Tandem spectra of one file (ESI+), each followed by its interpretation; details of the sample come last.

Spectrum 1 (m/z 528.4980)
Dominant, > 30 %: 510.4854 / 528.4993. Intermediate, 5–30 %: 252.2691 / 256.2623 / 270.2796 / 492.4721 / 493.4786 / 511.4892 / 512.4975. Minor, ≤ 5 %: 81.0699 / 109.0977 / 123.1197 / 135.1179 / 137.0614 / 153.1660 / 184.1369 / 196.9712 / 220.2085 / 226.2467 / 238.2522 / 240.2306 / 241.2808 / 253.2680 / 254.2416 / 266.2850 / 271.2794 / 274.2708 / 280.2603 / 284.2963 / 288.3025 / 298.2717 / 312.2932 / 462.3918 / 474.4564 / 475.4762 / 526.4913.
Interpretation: Tentatively the lipid Cer 32:0;O3 (C32H65NO4, [M+H]+). This scan alone may not settle the call. Estimated probability 0.54. Eluted at 12.4 min.
Assigned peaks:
- 238.2522: C16H32N+
- 240.2306: C15H30NO+
- 252.2691: C17H34N+
- 256.2623: C16H34NO+
- 270.2796: C17H36NO+
- 298.2717: C18H36NO2+
- 510.4854: C32H64NO3+
- 528.4993: C32H66NO4+ (precursor)

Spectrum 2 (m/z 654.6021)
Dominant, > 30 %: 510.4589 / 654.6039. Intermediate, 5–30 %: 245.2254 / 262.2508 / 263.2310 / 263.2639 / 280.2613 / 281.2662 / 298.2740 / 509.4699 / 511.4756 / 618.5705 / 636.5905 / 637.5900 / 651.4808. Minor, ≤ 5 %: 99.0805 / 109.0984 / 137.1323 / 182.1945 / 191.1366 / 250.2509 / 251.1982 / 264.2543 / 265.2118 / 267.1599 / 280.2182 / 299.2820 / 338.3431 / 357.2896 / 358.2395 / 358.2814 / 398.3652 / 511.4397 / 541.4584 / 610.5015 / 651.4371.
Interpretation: The ion is C40H80NO5+. Eluted at 12.3 min.

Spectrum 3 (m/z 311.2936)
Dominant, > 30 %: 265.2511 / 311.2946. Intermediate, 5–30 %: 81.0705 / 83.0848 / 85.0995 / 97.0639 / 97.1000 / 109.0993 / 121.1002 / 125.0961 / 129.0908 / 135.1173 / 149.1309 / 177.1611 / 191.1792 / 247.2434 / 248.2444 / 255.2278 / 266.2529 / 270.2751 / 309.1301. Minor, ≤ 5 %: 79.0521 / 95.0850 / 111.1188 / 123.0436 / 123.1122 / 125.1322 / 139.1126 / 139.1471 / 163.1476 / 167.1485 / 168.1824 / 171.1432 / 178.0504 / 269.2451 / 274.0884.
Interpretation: Probably FA 18:1 ethyl ester, C20H38O2, as [M+H]+. This scan alone may not settle the call. Estimated probability 0.83. Eluted at 12.3 min.
Assigned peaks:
- 81.0705: C6H9+
- 83.0848: C6H11+
- 95.0850: C7H11+
- 97.0639: C6H9O+
- 97.1000: C7H13+
- 121.1002: C9H13+
- 125.0961: C8H13O+
- 125.1322: C9H17+
- 129.0908: C7H13O2+
- 135.1173: C10H15+
- 139.1471: C10H19+
- 163.1476: C12H19+
- 265.2511: C18H33O+
- 311.2946: C20H39O2+ (precursor)

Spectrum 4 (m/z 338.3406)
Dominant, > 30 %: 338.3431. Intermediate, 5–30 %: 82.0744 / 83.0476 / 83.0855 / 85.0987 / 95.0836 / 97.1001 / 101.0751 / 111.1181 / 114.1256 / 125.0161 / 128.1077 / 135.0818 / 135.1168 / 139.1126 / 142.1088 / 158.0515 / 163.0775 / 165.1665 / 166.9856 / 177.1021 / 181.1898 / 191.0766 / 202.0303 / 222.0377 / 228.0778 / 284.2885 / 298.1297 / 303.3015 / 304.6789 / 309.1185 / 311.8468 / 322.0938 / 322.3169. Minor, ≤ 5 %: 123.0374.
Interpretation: Best ion formula, uncertain: C22H44NO+. Eluted at 12.4 min.

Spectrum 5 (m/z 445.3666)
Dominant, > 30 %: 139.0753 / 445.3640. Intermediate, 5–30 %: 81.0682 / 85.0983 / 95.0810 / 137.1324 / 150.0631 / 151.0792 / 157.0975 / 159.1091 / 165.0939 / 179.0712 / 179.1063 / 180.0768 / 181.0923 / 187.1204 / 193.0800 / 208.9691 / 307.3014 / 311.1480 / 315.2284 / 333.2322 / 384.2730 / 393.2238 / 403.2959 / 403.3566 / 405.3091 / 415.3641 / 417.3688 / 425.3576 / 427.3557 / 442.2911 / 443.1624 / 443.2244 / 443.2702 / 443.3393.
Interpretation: Best ion formula, uncertain: C29H49O3+. Eluted at 12.3 min.

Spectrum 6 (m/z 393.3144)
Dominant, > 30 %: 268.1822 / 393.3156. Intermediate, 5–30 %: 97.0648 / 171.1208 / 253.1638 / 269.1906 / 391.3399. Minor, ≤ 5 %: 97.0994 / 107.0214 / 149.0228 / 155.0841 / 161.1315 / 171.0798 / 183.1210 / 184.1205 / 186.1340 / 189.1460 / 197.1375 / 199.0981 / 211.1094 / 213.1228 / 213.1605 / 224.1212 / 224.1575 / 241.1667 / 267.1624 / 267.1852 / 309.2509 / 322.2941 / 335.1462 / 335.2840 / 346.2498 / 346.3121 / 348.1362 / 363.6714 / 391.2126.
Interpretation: Best ion formula, uncertain: C28H41O+. Estimated probability 0.68. Eluted at 12.4 min.
Assigned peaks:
- 97.0648: C6H9O+
- 161.1315: C12H17+
- 171.0798: C12H11O+
- 268.1822: C19H24O+•
- 269.1906: C19H25O+
- 393.3156: C28H41O+ (precursor)
Possible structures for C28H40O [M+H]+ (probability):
- Ergosta-4,6,8(14),22-tetraen-3-one, CC(C)C(C)C=CC(C)C1CCC2=C3C=CC4=CC(=O)CCC4(C)C3CCC21C (0.47)
- CC(C)C(C)CCC(C)C1CCC2C3=C(CCC21C)C1(C)C=CC(=O)C=C1C=C3 (0.05)
- not listed (0.48)

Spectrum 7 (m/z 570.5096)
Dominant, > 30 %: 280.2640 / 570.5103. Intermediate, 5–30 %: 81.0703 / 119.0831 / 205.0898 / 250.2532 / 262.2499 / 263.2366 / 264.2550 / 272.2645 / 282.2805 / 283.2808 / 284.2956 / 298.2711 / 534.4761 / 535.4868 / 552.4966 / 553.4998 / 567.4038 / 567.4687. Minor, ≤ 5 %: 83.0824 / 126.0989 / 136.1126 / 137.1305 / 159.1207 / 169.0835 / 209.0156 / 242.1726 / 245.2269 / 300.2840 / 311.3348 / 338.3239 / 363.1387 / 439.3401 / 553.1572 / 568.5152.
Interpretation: The ion is C34H68NO5+. Eluted at 12.4 min.

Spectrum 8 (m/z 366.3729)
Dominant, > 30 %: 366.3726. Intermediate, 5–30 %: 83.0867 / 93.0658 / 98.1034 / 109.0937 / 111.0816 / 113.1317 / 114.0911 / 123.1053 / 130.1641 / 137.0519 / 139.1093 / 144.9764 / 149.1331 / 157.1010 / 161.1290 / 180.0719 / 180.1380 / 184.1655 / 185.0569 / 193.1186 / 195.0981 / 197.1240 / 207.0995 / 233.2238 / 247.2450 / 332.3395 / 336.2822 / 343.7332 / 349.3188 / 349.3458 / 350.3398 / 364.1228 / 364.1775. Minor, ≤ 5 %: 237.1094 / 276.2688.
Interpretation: Best ion formula, uncertain: C24H48NO+. This scan alone may not settle the call. Eluted at 12.4 min.

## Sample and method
Species: Mus musculus
MS platform: maXis
Health: autism spectrum disorder model
Project: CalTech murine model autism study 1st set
